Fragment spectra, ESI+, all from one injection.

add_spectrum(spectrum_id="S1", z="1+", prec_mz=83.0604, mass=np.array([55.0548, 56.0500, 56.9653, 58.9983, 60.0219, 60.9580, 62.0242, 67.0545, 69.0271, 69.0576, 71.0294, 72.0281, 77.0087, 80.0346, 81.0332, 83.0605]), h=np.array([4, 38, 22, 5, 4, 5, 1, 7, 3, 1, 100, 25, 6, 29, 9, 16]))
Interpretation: Composition C4H7N2+; not identified further. May be an in-source fragment. Much of the strong signal is not assigned to this ion. It comes off at 0.5 min.

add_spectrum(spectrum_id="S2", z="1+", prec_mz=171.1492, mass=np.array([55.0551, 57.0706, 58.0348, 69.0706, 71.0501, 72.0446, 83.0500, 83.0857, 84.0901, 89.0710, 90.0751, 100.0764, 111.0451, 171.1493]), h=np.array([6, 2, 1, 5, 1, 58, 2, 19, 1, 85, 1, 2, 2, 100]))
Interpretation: Likely formula C9H18N2O ([M+H]+, ion C9H19N2O+). Estimated probability 0.90. It comes off at 0.1 min.
Structure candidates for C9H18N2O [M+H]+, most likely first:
  3-Cyclohexyl-1,1-dimethylurea, CN(C)C(=O)NC1CCCCC1: 17%
  not listed: 83%
Peak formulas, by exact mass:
  m/z 55.0551 C4H7+
  m/z 69.0706 C5H9+
  m/z 72.0446 C3H6NO+
  m/z 83.0857 C6H11+
  m/z 89.0710 C3H9N2O+
  m/z 171.1493 C9H19N2O+ precursor

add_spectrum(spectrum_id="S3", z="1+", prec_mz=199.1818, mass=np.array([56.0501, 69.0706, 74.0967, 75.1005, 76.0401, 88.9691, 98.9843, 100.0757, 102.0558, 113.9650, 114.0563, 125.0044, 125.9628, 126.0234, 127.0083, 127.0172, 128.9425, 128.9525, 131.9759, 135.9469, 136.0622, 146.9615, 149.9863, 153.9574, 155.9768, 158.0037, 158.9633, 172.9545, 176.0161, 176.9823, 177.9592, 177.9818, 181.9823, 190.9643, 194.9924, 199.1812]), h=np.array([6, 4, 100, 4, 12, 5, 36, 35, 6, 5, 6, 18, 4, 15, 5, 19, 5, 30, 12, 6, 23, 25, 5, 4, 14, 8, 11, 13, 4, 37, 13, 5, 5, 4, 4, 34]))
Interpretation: Ion formula probably C11H23N2O+. Much of the strong signal is not assigned to this ion. It comes off at 0.8 min.

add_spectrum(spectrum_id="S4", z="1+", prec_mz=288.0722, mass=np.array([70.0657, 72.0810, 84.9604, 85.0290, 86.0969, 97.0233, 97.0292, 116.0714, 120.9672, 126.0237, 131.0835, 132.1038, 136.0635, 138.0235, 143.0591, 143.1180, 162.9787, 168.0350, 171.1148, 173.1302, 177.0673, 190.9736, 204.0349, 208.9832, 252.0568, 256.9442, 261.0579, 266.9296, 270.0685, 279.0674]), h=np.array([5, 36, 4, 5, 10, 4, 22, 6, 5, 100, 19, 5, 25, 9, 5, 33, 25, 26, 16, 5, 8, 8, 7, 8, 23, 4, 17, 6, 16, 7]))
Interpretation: Low-mass fragments fit 116.0714 C5H10NO2+, 97.0292 C5H5O2+, 86.0969 C5H12N+, 85.0290 C4H5O2+, 72.0810 C4H10N+, 70.0657 C4H8N+. Formula: undetermined. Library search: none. It comes off at 1.0 min.

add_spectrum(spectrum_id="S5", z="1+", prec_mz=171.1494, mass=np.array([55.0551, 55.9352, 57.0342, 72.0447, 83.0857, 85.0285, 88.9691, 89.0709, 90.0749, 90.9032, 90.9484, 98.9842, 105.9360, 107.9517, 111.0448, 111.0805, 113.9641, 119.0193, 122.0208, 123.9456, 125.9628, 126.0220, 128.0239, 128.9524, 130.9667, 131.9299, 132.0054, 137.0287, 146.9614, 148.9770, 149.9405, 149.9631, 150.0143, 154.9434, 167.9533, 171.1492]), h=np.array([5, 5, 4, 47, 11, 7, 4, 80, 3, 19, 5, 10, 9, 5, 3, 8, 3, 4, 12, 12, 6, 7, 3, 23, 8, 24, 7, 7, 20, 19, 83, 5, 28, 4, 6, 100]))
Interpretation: Likely formula C9H18N2O ([M+H]+, ion C9H19N2O+). Much of the strong signal is not assigned to this ion. It comes off at 0.8 min.

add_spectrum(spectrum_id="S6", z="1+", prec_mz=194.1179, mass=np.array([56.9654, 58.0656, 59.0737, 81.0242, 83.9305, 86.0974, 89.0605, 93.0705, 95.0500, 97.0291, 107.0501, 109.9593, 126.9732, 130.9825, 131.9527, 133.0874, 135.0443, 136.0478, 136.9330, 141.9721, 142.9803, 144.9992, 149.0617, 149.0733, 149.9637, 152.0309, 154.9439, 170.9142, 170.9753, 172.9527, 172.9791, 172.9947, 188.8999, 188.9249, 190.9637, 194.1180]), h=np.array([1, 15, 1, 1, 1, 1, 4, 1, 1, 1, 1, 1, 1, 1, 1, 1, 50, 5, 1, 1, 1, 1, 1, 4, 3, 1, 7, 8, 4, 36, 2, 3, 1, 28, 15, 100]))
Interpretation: Composition C11H16NO2+; not identified further. This scan alone may not settle the call. It comes off at 0.9 min.

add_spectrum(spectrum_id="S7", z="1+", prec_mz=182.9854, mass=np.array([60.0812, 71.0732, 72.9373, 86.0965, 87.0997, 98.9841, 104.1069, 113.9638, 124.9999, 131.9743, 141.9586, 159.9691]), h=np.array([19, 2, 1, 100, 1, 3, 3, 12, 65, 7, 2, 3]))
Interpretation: Reads as inorganic or metal-containing ion. This scan alone may not settle the call. Estimated probability 0.78. It comes off at 0.3 min.

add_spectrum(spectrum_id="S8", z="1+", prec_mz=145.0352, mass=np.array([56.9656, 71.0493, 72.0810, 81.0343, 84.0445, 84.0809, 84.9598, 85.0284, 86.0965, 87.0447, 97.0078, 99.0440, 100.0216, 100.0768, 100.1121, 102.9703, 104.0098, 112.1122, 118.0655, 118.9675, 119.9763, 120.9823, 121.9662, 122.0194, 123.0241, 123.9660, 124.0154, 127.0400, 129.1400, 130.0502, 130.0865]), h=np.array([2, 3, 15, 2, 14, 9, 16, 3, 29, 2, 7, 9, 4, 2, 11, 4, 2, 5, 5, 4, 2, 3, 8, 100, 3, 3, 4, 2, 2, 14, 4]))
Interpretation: Low-mass fragments fit 84.0445 C4H6NO+. Formula: undetermined. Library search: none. It comes off at 0.9 min.

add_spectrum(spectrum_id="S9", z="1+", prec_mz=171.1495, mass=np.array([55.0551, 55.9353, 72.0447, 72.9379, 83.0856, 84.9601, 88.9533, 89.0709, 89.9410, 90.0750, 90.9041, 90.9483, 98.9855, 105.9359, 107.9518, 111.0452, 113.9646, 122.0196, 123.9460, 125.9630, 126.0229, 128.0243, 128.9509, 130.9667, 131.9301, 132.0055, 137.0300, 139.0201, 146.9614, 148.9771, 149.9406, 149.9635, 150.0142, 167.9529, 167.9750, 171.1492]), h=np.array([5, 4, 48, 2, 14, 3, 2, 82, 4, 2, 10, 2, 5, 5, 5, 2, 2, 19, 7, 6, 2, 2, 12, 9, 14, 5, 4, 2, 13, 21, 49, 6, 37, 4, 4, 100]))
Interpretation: Composition C9H19N2O+; not identified further. This scan alone may not settle the call. It comes off at 0.9 min.

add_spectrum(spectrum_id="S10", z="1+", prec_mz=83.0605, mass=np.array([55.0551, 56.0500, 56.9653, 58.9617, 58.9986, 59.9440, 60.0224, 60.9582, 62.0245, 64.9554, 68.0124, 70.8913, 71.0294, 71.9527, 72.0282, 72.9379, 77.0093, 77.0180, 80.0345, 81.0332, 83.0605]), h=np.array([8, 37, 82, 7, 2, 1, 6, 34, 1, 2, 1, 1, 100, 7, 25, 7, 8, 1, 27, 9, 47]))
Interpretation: Composition C4H7N2+; not identified further. This scan alone may not settle the call. Much of the strong signal is not assigned to this ion. It comes off at 0.2 min.

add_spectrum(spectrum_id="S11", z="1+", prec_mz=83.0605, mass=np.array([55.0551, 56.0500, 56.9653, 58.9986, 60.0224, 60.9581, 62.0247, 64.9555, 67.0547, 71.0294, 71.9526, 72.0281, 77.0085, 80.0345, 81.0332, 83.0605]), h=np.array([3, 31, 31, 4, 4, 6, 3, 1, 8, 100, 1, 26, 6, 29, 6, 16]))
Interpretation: Composition C4H7N2+; not identified further. May be an in-source fragment. Much of the strong signal is not assigned to this ion. It comes off at 0.9 min.

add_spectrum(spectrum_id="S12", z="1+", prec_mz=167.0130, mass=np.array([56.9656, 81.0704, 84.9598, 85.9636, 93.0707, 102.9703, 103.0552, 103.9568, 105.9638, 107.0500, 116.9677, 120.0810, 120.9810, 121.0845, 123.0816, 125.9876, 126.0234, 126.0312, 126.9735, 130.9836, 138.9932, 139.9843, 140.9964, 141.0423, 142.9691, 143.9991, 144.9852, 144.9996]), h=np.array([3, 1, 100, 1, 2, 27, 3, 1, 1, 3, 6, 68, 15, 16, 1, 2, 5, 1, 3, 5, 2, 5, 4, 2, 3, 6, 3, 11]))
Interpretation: Probably not a sample metabolite as such: calcium adduct ion, CaC5H7N2O2+. Estimated probability 0.86. It comes off at 1.0 min.

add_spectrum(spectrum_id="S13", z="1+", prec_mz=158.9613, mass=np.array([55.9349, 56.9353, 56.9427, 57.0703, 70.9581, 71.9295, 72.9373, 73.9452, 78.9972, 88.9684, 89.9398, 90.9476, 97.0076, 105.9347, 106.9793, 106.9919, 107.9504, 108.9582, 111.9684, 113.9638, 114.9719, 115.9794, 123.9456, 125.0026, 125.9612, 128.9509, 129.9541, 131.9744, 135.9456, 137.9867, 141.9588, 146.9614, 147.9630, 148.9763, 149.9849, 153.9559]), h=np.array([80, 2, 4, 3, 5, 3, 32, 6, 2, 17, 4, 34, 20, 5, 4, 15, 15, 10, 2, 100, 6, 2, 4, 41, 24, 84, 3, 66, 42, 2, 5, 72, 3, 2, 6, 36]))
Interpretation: Reads as inorganic or metal-containing ion. Estimated probability 0.80. It comes off at 0.1 min.

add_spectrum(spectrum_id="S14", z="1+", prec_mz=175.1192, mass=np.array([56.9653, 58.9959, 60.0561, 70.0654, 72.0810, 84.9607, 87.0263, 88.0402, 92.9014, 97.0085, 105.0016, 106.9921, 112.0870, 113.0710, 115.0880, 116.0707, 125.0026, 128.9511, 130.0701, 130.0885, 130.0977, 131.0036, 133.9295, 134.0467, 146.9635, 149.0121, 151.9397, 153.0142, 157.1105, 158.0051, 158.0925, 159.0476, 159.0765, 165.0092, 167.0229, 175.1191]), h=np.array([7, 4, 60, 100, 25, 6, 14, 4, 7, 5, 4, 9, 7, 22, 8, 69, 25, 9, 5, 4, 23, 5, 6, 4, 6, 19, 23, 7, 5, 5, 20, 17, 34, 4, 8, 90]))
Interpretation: Likely Arginine, NC(N)=NCCCC(N)C(=O)O (C6H14N4O2, [M+H]+). Likely class: Carboxylic acids and derivatives. Estimated probability 0.80. It comes off at 0.7 min.
Structure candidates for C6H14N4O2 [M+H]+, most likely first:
  Arginine, NC(N)=NCCCC(N)C(=O)O: 80%
  not listed: 20%
Peak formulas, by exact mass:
  m/z 70.0654 C4H8N+
  m/z 72.0810 C4H10N+
  m/z 88.0402 C3H6NO2+
  m/z 112.0870 C5H10N3+
  m/z 113.0710 C5H9N2O+
  m/z 116.0707 C5H10NO2+ from *CCCC(N)C(=O)O
  m/z 130.0977 C5H12N3O+
  m/z 158.0925 C6H12N3O2+
  m/z 175.1191 C6H15N4O2+ precursor

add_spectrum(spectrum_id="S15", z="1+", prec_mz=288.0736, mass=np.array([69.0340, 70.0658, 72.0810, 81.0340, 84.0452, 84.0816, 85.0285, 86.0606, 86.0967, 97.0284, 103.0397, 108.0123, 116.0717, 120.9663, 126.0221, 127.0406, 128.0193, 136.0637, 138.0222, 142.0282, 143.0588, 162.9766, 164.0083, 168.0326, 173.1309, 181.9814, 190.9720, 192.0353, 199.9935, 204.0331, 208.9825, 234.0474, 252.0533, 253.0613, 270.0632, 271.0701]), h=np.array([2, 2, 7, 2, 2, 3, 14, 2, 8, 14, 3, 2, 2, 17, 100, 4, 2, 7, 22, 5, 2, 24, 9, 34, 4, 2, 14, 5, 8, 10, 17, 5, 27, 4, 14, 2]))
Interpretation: Likely formula C8H17NO8S ([M+H]+, ion C8H18NO8S+). This scan alone may not settle the call. Estimated probability 0.87. It comes off at 0.6 min.
Structure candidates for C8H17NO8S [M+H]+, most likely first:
  O=C(CNCCS(=O)(=O)O)C(O)C(O)C(O)CO: 19%
  O=CC(NCCS(=O)(=O)O)C(O)C(O)C(O)CO (in silico): 10%
  not listed: 71%
Peak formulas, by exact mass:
  m/z 72.0810 C4H10N+
  m/z 85.0285 C4H5O2+
  m/z 86.0967 C5H12N+
  m/z 97.0284 C5H5O2+
  m/z 126.0221 C2H8NO3S+
  m/z 138.0222 C3H8NO3S+
  m/z 168.0326 C4H10NO4S+
  m/z 204.0331 C7H10NO4S+
  m/z 252.0533 C8H14NO6S+
  m/z 270.0632 C8H16NO7S+

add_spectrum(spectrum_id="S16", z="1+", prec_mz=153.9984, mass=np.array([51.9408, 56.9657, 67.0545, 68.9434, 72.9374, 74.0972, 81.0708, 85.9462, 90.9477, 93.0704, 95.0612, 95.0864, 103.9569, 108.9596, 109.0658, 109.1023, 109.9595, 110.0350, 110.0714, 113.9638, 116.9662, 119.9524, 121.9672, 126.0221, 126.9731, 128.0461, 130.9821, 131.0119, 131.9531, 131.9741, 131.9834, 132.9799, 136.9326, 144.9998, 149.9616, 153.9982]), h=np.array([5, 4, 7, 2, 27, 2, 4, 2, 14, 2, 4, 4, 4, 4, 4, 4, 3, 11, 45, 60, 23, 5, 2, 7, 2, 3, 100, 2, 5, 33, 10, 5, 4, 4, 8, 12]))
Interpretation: Reads as inorganic or metal-containing ion. Estimated probability 0.80. It comes off at 0.6 min.

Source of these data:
Source: Mus musculus
MS platform: Q-Exactive
Preparation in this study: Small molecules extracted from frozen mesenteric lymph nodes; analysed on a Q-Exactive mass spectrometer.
Latitude and longitude as deposited: 32.84 N, 117.26 W
Treatment: IHH exposure in chamber
Medium: high-fat diet
Genotype: LDLR knockout
Material: mesenteric lymph node
Time: 4 weeks
Title: Mouse Mesenteric Lymph Node Metabolites
Keywords: Mouse, Lymph Node
